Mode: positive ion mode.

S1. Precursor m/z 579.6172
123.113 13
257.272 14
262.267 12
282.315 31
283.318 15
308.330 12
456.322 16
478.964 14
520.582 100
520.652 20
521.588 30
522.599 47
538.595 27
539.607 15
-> Ranked ion formulas (unconfirmed): C38H79N2O+ (54% of fragment height). Retention 11.9 min.

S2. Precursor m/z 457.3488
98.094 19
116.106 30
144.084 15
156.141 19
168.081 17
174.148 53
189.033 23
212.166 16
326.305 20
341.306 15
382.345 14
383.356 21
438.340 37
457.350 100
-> Not annotated. Retention 7.5 min.

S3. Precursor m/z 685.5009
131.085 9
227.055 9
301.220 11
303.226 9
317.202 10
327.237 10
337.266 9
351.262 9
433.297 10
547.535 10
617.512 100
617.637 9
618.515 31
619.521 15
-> Fragments with one fitting formula: 131.085 C10H11+. Retention 12.5 min.

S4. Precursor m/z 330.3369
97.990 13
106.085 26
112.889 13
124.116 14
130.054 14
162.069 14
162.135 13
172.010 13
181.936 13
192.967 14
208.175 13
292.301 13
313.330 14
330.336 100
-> Tentative composition C20H44NO2+. Some main peaks are unassigned, so the spectrum may be mixed. Retention 6.2 min.

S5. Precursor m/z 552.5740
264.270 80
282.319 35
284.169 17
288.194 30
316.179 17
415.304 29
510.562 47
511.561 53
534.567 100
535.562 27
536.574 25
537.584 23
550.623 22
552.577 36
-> Precursor loses C2H2O to 510.562. Retention 11.3 min.

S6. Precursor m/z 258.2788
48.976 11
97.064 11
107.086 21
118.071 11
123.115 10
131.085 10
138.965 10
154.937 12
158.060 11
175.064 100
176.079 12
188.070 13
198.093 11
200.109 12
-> No confident match or formula. Retention 6.2 min.

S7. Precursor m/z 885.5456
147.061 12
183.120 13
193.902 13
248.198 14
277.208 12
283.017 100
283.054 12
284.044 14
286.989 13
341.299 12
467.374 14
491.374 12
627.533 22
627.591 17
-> A weak lead: PI 36:2, C45H83O13P, [M+Na]+. Retention 8.5 min.

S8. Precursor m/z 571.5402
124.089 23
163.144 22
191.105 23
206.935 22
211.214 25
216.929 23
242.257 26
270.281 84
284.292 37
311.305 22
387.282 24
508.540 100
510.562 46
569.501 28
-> Fragments with one fitting formula: 163.144 C7H19N2O2+. Retention 11.4 min.

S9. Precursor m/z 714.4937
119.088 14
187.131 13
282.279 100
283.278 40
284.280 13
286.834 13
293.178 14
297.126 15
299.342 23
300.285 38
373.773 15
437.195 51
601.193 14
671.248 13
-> Tentative composition C42H68NO8+. Some main peaks are unassigned, so the spectrum may be mixed. Retention 5.9 min.

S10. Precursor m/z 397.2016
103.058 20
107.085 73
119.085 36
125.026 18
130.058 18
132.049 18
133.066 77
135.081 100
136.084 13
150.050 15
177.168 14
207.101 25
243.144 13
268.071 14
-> C24H29O5+; most likely C24H28O5 as [M+H]+. No structure assigned. Retention 6.8 min.

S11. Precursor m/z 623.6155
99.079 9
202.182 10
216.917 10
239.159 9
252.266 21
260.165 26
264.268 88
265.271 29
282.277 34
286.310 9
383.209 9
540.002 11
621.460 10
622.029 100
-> Tentative composition C40H80NO3+. What was isolated is the M+1 isotope of that ion. Retention 10.0 min.

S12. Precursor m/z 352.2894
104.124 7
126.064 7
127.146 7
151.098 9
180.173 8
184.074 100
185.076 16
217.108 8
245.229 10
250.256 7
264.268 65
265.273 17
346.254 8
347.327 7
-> No confident match or formula. Retention 7.2 min.

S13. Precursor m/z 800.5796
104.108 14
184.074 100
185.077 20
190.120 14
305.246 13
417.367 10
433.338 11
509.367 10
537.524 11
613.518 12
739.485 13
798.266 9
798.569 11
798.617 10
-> Tentative composition C44H83NO9P+. Retention 8.9 min.

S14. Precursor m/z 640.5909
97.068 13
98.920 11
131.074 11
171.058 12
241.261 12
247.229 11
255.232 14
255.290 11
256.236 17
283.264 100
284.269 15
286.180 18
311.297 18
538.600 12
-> Tentative composition C39H78NO5+. This scan alone may not settle the call. Retention 10.4 min.

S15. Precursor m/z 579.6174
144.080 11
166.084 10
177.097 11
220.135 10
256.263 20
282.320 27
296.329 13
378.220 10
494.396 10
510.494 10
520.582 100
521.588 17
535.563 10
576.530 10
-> Ranked ion formulas (unconfirmed): C38H79N2O+ (34% of fragment height). Retention 10.0 min.

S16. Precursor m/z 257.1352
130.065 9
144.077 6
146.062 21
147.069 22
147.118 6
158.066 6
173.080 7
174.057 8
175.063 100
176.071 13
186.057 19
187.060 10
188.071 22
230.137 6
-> Unassigned. Retention 12.7 min.

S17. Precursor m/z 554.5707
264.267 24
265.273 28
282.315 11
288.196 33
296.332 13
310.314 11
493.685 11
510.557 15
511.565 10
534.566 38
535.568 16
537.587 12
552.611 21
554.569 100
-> Precursor loses HF to 534.566, HNCO to 511.565. Retention 11.4 min.

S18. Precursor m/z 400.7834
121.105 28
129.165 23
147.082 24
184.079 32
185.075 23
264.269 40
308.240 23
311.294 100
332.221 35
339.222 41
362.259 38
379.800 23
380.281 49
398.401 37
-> Fragments with one fitting formula: 129.165 C9H21+. Retention 7.2 min.

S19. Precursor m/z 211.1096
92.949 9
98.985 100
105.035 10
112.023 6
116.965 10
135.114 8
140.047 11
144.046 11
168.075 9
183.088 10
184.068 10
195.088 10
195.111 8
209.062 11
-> C8H20O4P+; most likely C8H19O4P as [M+H]+. No structure assigned. Class: Organic phosphoric acids and derivatives. Retention 3.5 min.
Structure candidates for C8H19O4P [M+H]+, most likely first: 43% Di-n-butyl phosphate, CCCCOP(=O)(O)OCCCC; 4% Octyl dihydrogen phosphate, CCCCCCCCOP(=O)(O)O; 53% none of these

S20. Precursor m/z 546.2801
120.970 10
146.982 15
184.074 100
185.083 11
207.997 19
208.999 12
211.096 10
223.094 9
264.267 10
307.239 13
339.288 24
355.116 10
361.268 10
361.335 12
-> Tentative composition C24H46NNaO9P+. This ion alone may not settle the call. Retention 5.9 min.

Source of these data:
Source given for the study: Pseudomonas aeruginosa group
Acquired on: maXis
This injection: setting: pH 5; material: sputum culture in artificial CF medium; health: cystic fibrosis
Title: WinCF pH Experiments
